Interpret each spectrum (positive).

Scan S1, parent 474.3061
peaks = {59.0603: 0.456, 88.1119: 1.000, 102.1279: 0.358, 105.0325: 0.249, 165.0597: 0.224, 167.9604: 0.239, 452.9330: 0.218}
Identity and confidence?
Fragments with one fitting formula: 102.1279 C6H16N+, 88.1119 C5H14N+, 59.0603 C2H7N2+. Formula: undetermined. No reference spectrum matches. The spectrum may be mixed. tR 369 s. Energy setting: 30.

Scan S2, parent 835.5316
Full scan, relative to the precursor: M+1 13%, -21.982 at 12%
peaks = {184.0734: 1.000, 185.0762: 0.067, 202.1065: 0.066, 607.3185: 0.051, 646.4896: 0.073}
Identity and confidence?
Tentative composition C46H77NO10P+. What was isolated is the M+1 isotope of that ion. tR 384 s. Energy setting: 30.

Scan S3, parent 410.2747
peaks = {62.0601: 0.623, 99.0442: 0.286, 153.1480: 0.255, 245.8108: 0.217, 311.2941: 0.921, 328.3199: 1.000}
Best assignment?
Fragments with one fitting formula: 99.0442 C5H7O2+, 62.0601 C2H8NO+. Formula: undetermined. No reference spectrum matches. The spectrum may be mixed. tR 360 s. Energy setting: 30.

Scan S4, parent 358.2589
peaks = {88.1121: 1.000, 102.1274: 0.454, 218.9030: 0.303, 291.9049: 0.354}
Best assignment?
Tentative composition C19H36NO5+. This ion alone may not settle the call. The spectrum may be mixed. tR 386 s. Energy setting: 30.

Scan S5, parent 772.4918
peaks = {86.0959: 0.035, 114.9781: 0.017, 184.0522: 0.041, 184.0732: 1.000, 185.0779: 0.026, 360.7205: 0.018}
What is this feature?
Tentatively the lipid PC 36:9 (C44H70NO8P, [M+H]+). The spectrum may be mixed. tR 362 s. Energy setting: 30.

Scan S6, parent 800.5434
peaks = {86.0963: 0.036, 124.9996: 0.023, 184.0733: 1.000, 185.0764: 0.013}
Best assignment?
C43H79NO10P+; most likely C43H78NO10P as [M+H]+. No structure assigned. Class: Glycerophospholipids. tR 366 s. Energy setting: 30.

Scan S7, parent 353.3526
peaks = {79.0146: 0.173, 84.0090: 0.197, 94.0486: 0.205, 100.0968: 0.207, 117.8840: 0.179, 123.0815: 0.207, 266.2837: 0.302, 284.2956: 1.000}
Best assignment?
Tentative composition C22H45N2O+. The spectrum may be mixed. tR 385 s. Energy setting: 30.

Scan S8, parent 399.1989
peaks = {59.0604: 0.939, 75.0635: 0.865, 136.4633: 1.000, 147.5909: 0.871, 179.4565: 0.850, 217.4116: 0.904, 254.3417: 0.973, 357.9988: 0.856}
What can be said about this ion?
Tentative composition C18H32NaO8+. This ion alone may not settle the call. Much of the strong signal is not assigned to this ion. The spectrum may be mixed. tR 350 s. Energy setting: 30.

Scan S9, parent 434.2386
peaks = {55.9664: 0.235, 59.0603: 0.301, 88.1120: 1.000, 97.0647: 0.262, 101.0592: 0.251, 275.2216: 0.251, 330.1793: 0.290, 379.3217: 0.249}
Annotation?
Fragments with one fitting formula: 101.0592 C5H9O2+, 97.0647 C6H9O+, 88.1120 C5H14N+, 59.0603 C2H7N2+. Formula: undetermined. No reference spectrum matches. The spectrum may be mixed. tR 379 s. Energy setting: 30.

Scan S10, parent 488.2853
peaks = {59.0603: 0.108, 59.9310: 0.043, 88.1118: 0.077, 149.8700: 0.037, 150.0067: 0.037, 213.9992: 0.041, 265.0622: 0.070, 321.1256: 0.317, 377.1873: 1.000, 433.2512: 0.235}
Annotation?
Fragments with one fitting formula: 88.1118 C5H14N+, 59.0603 C2H7N2+. Formula: undetermined. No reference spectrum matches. The spectrum may be mixed. tR 358 s. Energy setting: 30.

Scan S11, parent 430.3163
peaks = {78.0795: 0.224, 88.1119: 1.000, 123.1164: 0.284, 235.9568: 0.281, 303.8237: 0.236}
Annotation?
Fragments with one fitting formula: 123.1164 C9H15+, 88.1119 C5H14N+. Ranked ion formulas (unconfirmed): C23H44NO6+ 0.43. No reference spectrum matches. The spectrum may be mixed. tR 361 s. Energy setting: 30.

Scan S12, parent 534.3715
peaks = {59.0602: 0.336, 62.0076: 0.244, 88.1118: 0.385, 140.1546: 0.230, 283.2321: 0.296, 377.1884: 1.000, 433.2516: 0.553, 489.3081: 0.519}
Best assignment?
Fragments with one fitting formula: 88.1118 C5H14N+, 59.0602 C2H7N2+. Formula: undetermined. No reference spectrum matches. The spectrum may be mixed. tR 361 s. Energy setting: 30.

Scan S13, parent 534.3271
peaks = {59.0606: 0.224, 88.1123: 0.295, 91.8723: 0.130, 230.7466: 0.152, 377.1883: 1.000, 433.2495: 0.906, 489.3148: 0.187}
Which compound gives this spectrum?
Fragments with one fitting formula: 88.1123 C5H14N+, 59.0606 C2H7N2+. Formula: undetermined. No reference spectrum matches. The spectrum may be mixed. tR 358 s. Energy setting: 30.

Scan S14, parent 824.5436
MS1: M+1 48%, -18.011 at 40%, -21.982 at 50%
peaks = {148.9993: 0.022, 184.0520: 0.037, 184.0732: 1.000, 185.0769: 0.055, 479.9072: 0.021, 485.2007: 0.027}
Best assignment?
Tentative composition C45H79NO10P+. tR 369 s. Energy setting: 30.

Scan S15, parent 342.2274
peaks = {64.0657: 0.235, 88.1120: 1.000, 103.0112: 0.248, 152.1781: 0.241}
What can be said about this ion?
Tentative composition C18H32NO5+. The spectrum may be mixed. tR 384 s. Energy setting: 30.

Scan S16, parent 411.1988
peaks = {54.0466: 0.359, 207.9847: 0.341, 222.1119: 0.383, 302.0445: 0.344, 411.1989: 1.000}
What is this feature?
Tentative composition C19H32NaO8+. This ion alone may not settle the call. The spectrum may be mixed. tR 375 s. Energy setting: 30.

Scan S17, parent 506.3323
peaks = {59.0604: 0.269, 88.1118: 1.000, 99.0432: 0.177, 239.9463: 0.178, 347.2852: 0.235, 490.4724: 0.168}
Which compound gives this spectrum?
Fragments with one fitting formula: 88.1118 C5H14N+, 59.0604 C2H7N2+. Formula: undetermined. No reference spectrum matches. The spectrum may be mixed. tR 349 s. Energy setting: 30.

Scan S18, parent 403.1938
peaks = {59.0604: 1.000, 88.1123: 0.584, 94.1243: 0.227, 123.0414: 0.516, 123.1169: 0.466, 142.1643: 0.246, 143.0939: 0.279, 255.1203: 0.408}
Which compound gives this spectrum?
Fragments with one fitting formula: 123.1169 C9H15+, 88.1123 C5H14N+, 59.0604 C2H7N2+. Formula: undetermined. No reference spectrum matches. The spectrum may be mixed. tR 376 s. Energy setting: 30.

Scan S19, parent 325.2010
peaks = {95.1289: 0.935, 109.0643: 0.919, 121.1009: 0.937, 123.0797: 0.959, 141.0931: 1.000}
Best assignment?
Tentative composition C18H29O5+. The spectrum may be mixed. tR 369 s. Energy setting: 30.

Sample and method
Species: Caenorhabditis elegans
Mass spectrometer: Thermo Orbitrap ID-X Tribrid
Study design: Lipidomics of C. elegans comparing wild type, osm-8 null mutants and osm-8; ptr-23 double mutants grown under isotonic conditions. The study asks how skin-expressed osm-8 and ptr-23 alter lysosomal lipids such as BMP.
Sample: material: whole worms (day 1 adults); medium: NGM plates with OP50, 51 mM NaCl; time: day 1 adult; genotype: osm-8(dr170) mutant; method: positive mode lipidomics, C18
Study: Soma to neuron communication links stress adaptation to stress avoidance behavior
